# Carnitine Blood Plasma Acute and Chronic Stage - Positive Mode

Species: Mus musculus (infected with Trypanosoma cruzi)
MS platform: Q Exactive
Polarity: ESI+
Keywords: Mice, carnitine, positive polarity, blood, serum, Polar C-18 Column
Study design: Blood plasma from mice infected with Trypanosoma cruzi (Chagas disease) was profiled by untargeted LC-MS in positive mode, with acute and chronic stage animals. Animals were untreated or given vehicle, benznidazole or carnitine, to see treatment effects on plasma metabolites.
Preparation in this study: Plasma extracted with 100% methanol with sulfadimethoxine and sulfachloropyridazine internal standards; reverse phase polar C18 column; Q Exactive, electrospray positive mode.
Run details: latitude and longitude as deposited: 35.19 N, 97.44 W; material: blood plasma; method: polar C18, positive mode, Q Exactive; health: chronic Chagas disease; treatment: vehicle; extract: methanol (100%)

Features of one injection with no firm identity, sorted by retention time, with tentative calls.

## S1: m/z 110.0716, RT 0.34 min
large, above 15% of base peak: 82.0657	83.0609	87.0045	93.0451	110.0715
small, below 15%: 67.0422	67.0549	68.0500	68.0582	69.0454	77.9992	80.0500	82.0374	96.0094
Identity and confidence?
The ion is C5H8N3+. May be an in-source fragment.

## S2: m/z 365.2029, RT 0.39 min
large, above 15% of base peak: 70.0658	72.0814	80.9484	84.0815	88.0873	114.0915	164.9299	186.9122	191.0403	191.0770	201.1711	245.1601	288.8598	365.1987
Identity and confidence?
Tentative composition C14H29N4O7+. Another ion of the same compound would help confirm this. (p = 0.73).
Peak assignments: m/z 70.0658 C4H8N+ | m/z 72.0814 C4H10N+ | m/z 84.0815 C5H10N+ | m/z 88.0873 C3H10N3+ | m/z 114.0915 C6H12NO+ | m/z 201.1711 C9H21N4O+

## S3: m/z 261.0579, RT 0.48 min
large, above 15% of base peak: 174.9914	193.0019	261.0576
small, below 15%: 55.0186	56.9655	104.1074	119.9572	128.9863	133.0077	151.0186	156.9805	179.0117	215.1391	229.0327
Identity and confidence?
Tentative composition C8H14NaO8+. The call may need more than this one scan.
